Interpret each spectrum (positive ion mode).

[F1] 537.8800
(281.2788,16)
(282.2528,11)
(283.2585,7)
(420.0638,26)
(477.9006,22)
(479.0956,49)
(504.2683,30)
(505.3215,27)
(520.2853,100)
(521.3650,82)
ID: Reads as inorganic or metal-containing ion. A better scan would help confirm this. Retention time: 85.4 min.

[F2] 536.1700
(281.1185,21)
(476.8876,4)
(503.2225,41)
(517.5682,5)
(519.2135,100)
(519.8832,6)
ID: Reads as siloxane background ion. A better scan would help confirm this. Retention time: 85.4 min.

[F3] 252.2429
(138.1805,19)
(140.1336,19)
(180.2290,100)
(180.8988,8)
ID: Composition C15H30N3+; not identified further. A better scan would help confirm this. Some main peaks are unassigned, so the spectrum may be mixed. Retention time: 85.5 min.

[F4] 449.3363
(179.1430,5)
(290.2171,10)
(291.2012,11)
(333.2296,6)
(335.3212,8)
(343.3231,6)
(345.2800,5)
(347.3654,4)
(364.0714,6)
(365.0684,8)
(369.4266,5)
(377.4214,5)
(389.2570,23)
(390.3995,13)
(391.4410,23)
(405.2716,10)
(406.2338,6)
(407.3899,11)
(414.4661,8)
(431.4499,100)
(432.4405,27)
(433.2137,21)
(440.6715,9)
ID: Best ion formula, uncertain: C26H45N2O4+. A better scan would help confirm this. Retention time: 85.5 min.

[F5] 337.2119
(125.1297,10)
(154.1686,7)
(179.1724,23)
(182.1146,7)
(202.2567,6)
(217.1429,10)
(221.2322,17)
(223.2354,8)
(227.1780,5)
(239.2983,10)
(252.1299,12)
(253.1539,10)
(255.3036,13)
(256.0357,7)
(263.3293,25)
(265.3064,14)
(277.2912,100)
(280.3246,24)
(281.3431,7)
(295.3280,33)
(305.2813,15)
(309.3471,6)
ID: Best ion formula, uncertain: C18H29N2O4+. A better scan would help confirm this. Some main peaks are unassigned, so the spectrum may be mixed. Retention time: 85.6 min.

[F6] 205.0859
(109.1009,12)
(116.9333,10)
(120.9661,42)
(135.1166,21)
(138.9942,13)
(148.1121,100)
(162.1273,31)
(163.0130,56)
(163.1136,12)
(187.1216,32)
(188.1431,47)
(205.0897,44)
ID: No confident match or formula. Retention time: 85.6 min.

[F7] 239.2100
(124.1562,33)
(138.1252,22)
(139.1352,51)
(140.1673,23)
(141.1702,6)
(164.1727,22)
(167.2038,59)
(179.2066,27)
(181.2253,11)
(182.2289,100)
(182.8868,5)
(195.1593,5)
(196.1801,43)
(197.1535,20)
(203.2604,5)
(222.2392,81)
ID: Composition C14H27N2O+; not identified further. A better scan would help confirm this. Some main peaks are unassigned, so the spectrum may be mixed. Retention time: 85.7 min.

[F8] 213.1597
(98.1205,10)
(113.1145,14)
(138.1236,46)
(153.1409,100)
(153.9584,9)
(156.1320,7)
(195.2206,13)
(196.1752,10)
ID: Best ion formula, uncertain: C11H21N2O2+. Some main peaks are unassigned, so the spectrum may be mixed. Retention time: 85.7 min.

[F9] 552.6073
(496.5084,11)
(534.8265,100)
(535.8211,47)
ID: Best ion formula, uncertain: C37H78NO+. Retention time: 85.7 min.

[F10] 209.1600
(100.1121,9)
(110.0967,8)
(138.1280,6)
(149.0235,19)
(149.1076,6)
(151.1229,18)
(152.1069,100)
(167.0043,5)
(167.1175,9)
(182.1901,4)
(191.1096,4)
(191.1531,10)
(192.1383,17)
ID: No confident match or formula. Retention time: 85.8 min.

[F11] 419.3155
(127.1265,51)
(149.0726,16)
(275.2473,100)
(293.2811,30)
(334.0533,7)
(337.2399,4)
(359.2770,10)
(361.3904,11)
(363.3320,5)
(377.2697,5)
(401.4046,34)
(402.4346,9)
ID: Best ion formula, uncertain: C26H43O4+. A better scan would help confirm this. Some main peaks are unassigned, so the spectrum may be mixed. Retention time: 85.8 min.

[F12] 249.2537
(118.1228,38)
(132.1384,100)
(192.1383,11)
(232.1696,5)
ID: Fragments with one fitting formula: 132.1384 C7H18NO+, 118.1228 C6H16NO+. Retention time: 85.9 min.

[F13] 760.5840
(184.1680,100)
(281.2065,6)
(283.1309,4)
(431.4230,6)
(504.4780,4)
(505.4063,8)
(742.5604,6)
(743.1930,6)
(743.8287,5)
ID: Best ion formula, uncertain: C42H83NO8P+. A better scan would help confirm this. Retention time: 86.0 min.

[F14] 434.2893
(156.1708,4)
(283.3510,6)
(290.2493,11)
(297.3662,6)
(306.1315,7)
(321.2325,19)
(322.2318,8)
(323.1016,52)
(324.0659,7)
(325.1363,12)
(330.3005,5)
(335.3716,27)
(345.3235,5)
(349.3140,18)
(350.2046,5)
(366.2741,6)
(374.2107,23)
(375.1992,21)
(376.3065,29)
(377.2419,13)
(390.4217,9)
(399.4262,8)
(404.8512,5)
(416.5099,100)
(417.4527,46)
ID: Best ion formula, uncertain: C25H40NO5+. Some main peaks are unassigned, so the spectrum may be mixed. Retention time: 86.0 min.

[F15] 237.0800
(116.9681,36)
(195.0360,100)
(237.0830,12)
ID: Likely calcium adduct ion: CaC8H21O3S+. Retention time: 86.0 min.

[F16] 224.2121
(98.0966,9) C6H12N+
(100.1122,7) C6H14N+
(110.0968,6) C7H12N+
(112.1123,5) C7H14N+
(124.1121,9) C8H14N+
(125.1074,20) C7H13N2+
(127.1230,6) C7H15N2+
(138.1278,8) C9H16N+
(152.1435,8) C10H18N+
(153.1390,8) C9H17N2+
(164.1070,14)
(164.1434,100) C11H18N+
(165.1381,7) C10H17N2+
(167.1180,5)
(167.1542,42) C10H19N2+
(181.1698,10) C11H21N2+
(182.1539,34)
(207.1855,11) C13H23N2+
ID: Likely formula C13H25N3 ([M+H]+, ion C13H26N3+). Retention time: 86.1 min.
Candidates for C13H25N3 [M+H]+, with the chance of each: CC(C)C1N2CC3(C)CN1CC(C)(C2)C3N: 11%; none of these: 89%

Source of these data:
Organism or sample type: Homo sapiens
MS platform: LTQ Orbitrap Velos
Study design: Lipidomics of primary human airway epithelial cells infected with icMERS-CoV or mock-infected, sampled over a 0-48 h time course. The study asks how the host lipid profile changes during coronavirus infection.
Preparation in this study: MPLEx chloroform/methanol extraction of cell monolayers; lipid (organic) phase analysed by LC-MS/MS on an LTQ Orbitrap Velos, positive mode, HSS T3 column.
Sample: method: lipidomics LC-MS/MS positive mode, HSS T3 column, LTQ Orbitrap Velos; material: primary human airway epithelial cells; treatment: mock infection; time: 12 h
Project: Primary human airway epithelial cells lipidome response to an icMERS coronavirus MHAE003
